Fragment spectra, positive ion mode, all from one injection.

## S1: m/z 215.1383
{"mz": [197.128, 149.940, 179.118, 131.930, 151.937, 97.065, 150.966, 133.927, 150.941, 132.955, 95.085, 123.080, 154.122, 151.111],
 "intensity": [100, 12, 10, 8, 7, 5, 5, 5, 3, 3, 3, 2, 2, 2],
 "label": ["C10H17N2O2+ (loss of H2O)", "", "C10H15N2O+ (loss of 2 H2O)", "", "", "C6H9O+", "", "", "", "", "", "", "", ""]}
Result: [M+H]+ of C10H18N2O3; a weak lead is Dethiobiotin, CC1NC(=O)NC1CCCCCC(=O)O or something close to it. (p = 0.64). Eluted at 3.4 min.
Candidates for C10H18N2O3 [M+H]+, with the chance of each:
  Dethiobiotin, CC1NC(=O)NC1CCCCCC(=O)O 0.33
  6-[(4R,5R)-5-(hydroxymethyl)-2-oxoimidazolidin-4-yl]hexanal, O=CCCCCCC1NC(=O)NC1CO 0.05
  none of these 0.62

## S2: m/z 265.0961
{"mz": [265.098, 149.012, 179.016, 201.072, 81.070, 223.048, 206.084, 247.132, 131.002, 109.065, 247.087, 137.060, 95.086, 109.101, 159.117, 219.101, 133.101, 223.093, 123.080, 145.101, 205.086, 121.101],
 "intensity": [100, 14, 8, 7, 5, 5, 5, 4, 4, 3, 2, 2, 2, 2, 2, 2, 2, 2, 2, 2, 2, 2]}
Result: Ion formula probably C16H13N2O2+. The call may need more than this one scan. Eluted at 3.6 min.

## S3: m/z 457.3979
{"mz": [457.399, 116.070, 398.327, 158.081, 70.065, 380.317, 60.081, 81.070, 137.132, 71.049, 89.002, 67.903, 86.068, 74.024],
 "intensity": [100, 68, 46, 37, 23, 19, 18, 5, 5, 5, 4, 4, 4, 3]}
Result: Formula candidates: C26H53N2O4+ (92% of fragment height). If right, neutral C26H52N2O4, [M+H]+. If C26H53N2O4+: fragment formulas: 398.327 C23H44NO4+, 380.317 C23H42NO3+, 158.081 C7H12NO3+, 137.132 C10H17+, 116.070 C5H10NO2+, 81.070 C6H9+, 74.024 C2H4NO2+, 71.049 C4H7O+, 70.065 C4H8N+, 60.081 C3H10N+. Eluted at 6.4 min.

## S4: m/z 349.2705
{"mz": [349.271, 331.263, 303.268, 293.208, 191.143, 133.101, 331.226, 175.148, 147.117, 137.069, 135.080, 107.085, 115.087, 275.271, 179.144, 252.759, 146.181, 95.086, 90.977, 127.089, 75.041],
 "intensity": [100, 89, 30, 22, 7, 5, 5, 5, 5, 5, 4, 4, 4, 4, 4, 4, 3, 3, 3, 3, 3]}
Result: By mass alone: 147.117 C11H15+, 133.101 C10H13+. Eluted at 6.8 min.

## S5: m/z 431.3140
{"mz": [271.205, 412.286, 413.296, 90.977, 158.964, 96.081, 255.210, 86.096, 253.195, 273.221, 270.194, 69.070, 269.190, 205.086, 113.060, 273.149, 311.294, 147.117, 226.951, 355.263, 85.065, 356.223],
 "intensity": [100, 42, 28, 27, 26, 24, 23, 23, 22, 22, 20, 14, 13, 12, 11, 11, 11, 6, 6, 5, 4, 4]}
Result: By mass alone: 147.117 C11H15+, 113.060 C6H9O2+, 96.081 C6H10N+, 86.096 C5H12N+, 69.070 C5H9+. Possible markers: 86.096 (leucine or isoleucine immonium). Eluted at 7.9 min.

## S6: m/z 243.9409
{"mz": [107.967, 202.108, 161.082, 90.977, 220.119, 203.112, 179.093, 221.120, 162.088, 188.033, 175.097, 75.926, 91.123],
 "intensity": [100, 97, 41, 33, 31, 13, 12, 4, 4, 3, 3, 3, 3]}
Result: Likely salt cluster ion: C2H2NO7Na4+. (p = 0.96). Eluted at 9.0 min.

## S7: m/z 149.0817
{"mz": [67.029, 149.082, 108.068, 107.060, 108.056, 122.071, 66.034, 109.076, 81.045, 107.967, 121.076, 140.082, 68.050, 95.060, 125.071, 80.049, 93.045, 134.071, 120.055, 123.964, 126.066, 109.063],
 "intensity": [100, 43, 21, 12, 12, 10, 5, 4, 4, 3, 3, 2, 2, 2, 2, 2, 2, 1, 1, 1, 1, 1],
 "label": ["C3H3N2+ (loss of C4H6N2)", "precursor", "C6H8N2+•", "C6H7N2+ (loss of CH2N2)", "C5H6N3+ (loss of C2H3N)", "C6H8N3+ (loss of HCN)", "C4H4N+ (loss of C3H5N3)", "", "", "", "", "", "", "", "", "", "", "", "", "", "", ""]}
Result: Likely formula C7H8N4 ([M+H]+, ion C7H9N4+). (p = 0.87). Eluted at 9.4 min.
Candidates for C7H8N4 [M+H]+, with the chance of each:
  (2,6-dimethylpyrimidin-4-yl)cyanamide, Cc1cc(NC#N)nc(C)n1 0.15
  5,7-dimethyl-[1,2,4]triazolo[1,5-a]pyrimidine, Cc1cc(C)n2ncnc2n1 0.10
  5,7-dimethyl-[1,2,4]triazolo[4,3-c]pyrimidine, Cc1cc2nncn2c(C)n1 0.05
  5,7-Dimethyl-[1,2,4]triazolo[4,3-a]pyrimidine, Cc1cc(C)n2cnnc2n1 0.03
  none of these 0.67

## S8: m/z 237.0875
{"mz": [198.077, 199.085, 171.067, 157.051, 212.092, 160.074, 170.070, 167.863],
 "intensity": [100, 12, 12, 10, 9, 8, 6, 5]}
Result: Formula candidates: C12H9N6+ (75% of fragment height). If C12H9N6+: fragment formulas: 198.077 C10H8N5+, 171.067 C9H7N4+, 170.070 C10H8N3+, 157.051 C8H5N4+. Eluted at 11.0 min.

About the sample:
Species: Equus quagga boehmi
Mass spectrometer: Q Exactive
Preparation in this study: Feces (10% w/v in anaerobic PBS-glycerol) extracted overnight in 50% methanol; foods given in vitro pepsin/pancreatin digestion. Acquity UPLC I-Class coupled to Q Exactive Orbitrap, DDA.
Sample: extract: 50% methanol; method: LC-MS/MS, Q Exactive, DDA; material: feces
Data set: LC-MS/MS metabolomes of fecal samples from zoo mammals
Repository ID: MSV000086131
